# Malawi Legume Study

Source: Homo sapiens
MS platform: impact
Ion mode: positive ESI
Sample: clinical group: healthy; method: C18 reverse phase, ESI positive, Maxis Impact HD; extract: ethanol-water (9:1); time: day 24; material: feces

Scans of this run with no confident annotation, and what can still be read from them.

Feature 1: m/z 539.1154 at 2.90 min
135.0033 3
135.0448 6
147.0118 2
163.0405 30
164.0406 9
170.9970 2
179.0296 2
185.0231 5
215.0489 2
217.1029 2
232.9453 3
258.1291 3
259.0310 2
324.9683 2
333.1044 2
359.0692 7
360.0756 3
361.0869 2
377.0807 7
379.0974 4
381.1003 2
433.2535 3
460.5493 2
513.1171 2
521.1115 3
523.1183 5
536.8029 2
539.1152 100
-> Composition C25H24NaO12+; not identified further.

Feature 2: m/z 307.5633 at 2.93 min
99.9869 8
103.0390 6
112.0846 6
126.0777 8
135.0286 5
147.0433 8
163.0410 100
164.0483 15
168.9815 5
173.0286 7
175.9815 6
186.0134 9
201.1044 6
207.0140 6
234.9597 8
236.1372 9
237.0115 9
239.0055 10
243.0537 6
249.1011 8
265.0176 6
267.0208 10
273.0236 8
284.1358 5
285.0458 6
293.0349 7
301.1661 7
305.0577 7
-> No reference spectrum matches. Formula: undetermined. Low-mass fragments fit 103.0390 C4H7O3+.

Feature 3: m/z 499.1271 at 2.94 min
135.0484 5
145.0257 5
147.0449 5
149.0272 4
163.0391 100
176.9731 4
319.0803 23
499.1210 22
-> Likely Isochlorogenic acid A, O=C(C=Cc1ccc(O)c(O)c1)OC1CC(O)(C(=O)O)CC(OC(=O)C=Cc2ccc(O)c(O)c2)C1O or a close isomer (C25H24O12, [M+H-H2O]+). A better scan would help confirm this.
Chance of each structure: Isochlorogenic acid A, O=C(C=Cc1ccc(O)c(O)c1)OC1CC(O)(C(=O)O)CC(OC(=O)C=Cc2ccc(O)c(O)c2)C1O as [M+H-H2O]+ (0.23); Cynarin, O=C(C=Cc1ccc(O)c(O)c1)OC1CC(OC(=O)C=Cc2ccc(O)c(O)c2)(C(=O)O)CC(O)C1O as [M+H-H2O]+ (0.14); 3,4-di-O-caffeoylquinic acid, O=C(C=Cc1ccc(O)c(O)c1)OC1CC(O)(C(=O)O)CC(O)C1OC(=O)C=Cc1ccc(O)c(O)c1 as [M+H-H2O]+ (0.11); 3,4-Dicaffeoyl-1,5-quinolactone, O=C(C=Cc1ccc(O)c(O)c1)OC1CC2(O)CC(OC2=O)C1OC(=O)C=Cc1ccc(O)c(O)c1 as [M+H]+ (0.09); 1,4-Dicaffeoylquinic acid, O=C(C=Cc1ccc(O)c(O)c1)OC1C(O)CC(OC(=O)C=Cc2ccc(O)c(O)c2)(C(=O)O)CC1O as [M+H-H2O]+ (0.05); none of these (0.38)
Peak assignments: 499.1210 precursor; 319.0803 C16H15O7+; 163.0391 C9H7O3+; 147.0449 C9H7O2+
